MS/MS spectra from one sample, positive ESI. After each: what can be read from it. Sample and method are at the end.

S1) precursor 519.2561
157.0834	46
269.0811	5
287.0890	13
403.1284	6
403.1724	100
Best ion formula, uncertain: C26H40NaO9+. It comes off at 14.9 min.

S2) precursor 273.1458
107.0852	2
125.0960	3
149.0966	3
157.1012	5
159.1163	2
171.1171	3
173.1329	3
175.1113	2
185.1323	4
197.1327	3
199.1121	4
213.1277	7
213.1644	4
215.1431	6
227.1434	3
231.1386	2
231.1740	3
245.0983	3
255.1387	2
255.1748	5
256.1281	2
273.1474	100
Ion C15H22NaO3+, likely [M+Na]+ of C15H22O3; structure open. This ion alone may not settle the call. It comes off at 15.7 min.

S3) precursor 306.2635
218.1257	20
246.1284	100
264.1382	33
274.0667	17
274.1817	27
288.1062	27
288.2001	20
Best ion formula, uncertain: C16H36NO4+. This scan alone may not settle the call. It comes off at 14.9 min.

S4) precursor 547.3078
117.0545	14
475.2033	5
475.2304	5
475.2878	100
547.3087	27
Ion C25H48NaO11+, likely [M+Na]+ of C25H48O11; structure open. This ion alone may not settle the call. It comes off at 15.4 min.

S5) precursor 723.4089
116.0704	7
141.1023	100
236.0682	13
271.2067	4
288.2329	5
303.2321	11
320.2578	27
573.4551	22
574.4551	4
Fragments with one fitting formula: 141.1023 C7H13N2O+, 116.0704 C5H10NO2+. It comes off at 15.1 min.

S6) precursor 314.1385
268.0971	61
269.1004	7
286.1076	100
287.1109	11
Precursor loses C2H4 to 286.1076, C2H6O to 268.0971. [M+H]+ of C18H19NO4, probably Coumarin 314, CCOC(=O)c1cc2cc3c4c(c2oc1=O)CCCN4CCC3. It comes off at 15.6 min.
Chance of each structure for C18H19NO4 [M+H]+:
Coumarin 314, CCOC(=O)c1cc2cc3c4c(c2oc1=O)CCCN4CCC3: 0.86
something else: 0.14

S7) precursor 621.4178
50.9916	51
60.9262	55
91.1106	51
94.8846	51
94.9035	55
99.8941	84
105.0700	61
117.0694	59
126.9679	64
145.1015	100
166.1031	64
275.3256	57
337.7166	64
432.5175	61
Ion formula C30H62NaO11+; adduct and structure open. This ion alone may not settle the call. It comes off at 15.4 min.

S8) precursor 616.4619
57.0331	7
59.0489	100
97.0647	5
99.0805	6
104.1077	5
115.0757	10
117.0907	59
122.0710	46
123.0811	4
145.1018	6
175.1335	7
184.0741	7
[M+NH4]+ of C30H62O11, probably PPG (10), CC(O)COC(C)COC(C)COC(C)COC(C)COC(C)COC(C)COC(C)COC(C)COC(C)CO. It comes off at 15.5 min.
Chance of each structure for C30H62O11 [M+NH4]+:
PPG (10), CC(O)COC(C)COC(C)COC(C)COC(C)COC(C)COC(C)COC(C)COC(C)COC(C)CO: 0.76
CC(O)COC(C)COC(C)COC(C)COC(C)COCC(C)OCC(C)OCC(C)OCC(C)OCC(C)O: 0.06
something else: 0.18

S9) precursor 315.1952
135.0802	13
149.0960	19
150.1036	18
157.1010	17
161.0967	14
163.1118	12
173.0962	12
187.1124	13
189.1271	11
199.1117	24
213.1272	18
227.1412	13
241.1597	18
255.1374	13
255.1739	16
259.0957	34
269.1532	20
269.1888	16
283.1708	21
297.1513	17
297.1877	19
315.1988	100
Precursor loses CH2O2 to 269.1888, C2H6O to 269.1532, C2H4O2 to 255.1739. Fragments with one fitting formula: 163.1118 C11H15O+, 157.1010 C12H13+, 149.0960 C10H13O+, 135.0802 C9H11O+. It comes off at 14.8 min.

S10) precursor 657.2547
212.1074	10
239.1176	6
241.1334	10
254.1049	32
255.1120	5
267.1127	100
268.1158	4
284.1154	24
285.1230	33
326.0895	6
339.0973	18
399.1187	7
Best ion formula, uncertain: C35H37N4O9+. It comes off at 14.7 min.

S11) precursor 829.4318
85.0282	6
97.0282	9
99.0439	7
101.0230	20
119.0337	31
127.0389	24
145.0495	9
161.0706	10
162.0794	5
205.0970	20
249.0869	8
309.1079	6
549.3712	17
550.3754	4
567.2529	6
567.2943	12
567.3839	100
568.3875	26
Fragments with one fitting formula: 145.0495 C6H9O4+, 127.0389 C6H7O3+, 119.0337 C4H7O4+, 101.0230 C4H5O3+, 99.0439 C5H7O2+, 97.0282 C5H5O2+, 85.0282 C4H5O2+. It comes off at 14.8 min.

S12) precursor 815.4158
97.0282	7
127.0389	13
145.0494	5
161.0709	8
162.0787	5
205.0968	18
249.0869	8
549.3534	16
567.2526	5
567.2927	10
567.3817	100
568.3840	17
Fragments with one fitting formula: 145.0494 C6H9O4+, 127.0389 C6H7O3+, 97.0282 C5H5O2+. It comes off at 14.8 min.

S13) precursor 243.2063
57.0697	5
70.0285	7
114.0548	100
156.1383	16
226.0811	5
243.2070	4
[M+H]+ of C13H26N2O2; best candidate, uncertain: N,N-dibutylmorpholine-4-carboxamide, CCCCN(CCCC)C(=O)N1CCOCC1. Likely class: Oxazinanes. It comes off at 14.6 min.
Chance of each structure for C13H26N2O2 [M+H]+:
N,N-dibutylmorpholine-4-carboxamide, CCCCN(CCCC)C(=O)N1CCOCC1: 0.52
something else: 0.48

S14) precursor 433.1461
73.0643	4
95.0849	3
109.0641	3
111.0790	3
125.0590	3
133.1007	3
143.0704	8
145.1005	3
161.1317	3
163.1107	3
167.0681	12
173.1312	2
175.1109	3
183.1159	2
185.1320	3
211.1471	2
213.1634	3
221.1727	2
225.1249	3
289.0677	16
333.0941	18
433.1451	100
Best ion formula, uncertain: C20H26NaO9+. It comes off at 15.6 min.

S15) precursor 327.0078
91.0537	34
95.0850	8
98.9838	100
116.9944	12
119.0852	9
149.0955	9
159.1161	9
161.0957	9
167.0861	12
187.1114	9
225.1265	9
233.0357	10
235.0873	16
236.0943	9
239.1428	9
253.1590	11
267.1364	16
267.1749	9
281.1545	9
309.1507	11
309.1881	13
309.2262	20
Best ion formula, uncertain: C9H19Cl3O4P+. It comes off at 15.2 min.
Chance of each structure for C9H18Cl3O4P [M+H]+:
Tris(2-chloropropyl) phosphate, CC(Cl)COP(=O)(OCC(C)Cl)OCC(C)Cl: 0.14
Tris(1-chloro-2-propyl)phosphate, CC(CCl)OP(=O)(OC(C)CCl)OC(C)CCl: 0.11
CC(C)(CCl)C(CCCl)(CCCl)OP(=O)(O)O: 0.05
bis(1-chloropropan-2-yl) 2-chloropropyl phosphate, CC(Cl)COP(=O)(OC(C)CCl)OC(C)CCl: 0.05
something else: 0.65

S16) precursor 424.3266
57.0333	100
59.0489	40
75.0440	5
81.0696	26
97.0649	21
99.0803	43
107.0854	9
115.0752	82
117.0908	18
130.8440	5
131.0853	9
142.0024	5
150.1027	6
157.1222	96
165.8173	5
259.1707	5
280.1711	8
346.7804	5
[M+NH4]+ of C21H42O7; best candidate, uncertain: C=CCOCC(C)OCC(C)OCC(C)OCC(C)OCC(C)OCC(C)O. Likely class: Organooxygen compounds. It comes off at 15.1 min.
Chance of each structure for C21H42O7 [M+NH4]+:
C=CCOCC(C)OCC(C)OCC(C)OCC(C)OCC(C)OCC(C)O: 0.62
C=CCOC(C)COC(C)COC(C)COC(C)COC(C)COC(C)CO (in silico): 0.03
something else: 0.35

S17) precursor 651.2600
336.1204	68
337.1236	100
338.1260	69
Formula candidates: C27H43N2O16+ 0.19. It comes off at 15.6 min.

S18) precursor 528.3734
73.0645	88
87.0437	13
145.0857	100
Ion C25H54NO10+, likely [M+NH4]+ of C25H50O10; structure open. It comes off at 15.6 min.

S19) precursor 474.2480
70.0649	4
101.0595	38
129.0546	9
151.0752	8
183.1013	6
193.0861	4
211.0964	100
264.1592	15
Fragments with one fitting formula: 151.0752 C9H11O2+, 129.0546 C6H9O3+, 101.0595 C5H9O2+. Formula candidates: C26H36NO7+ 0.88. It comes off at 15.0 min.

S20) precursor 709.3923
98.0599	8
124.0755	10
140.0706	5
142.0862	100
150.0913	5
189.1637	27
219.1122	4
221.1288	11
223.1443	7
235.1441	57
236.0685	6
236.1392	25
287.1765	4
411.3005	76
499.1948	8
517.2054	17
Fragments with one fitting formula: 142.0862 C7H12NO2+, 140.0706 C7H10NO2+, 124.0755 C7H10NO+, 98.0599 C5H8NO+. It comes off at 14.9 min.

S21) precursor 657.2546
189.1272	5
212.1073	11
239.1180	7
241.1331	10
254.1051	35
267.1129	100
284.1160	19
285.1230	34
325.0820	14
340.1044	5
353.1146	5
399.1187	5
Best ion formula, uncertain: C35H37N4O9+. It comes off at 15.2 min.

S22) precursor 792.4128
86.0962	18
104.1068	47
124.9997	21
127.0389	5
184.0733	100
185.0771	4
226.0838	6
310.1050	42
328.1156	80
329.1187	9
Fragments with one fitting formula: 127.0389 C6H7O3+, 104.1068 C5H14NO+, 86.0962 C5H12N+. Often a marker: 104.1068 (choline); isomers are possible. It comes off at 15.4 min.

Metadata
Source given for the study: environmental samples
Instrument: Q Exactive
Preparation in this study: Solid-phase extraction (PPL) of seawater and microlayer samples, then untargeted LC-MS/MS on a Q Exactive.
Setting: seaspray mesocosm
Material: total organic matter
Extract: solid-phase extraction (PPL)
Data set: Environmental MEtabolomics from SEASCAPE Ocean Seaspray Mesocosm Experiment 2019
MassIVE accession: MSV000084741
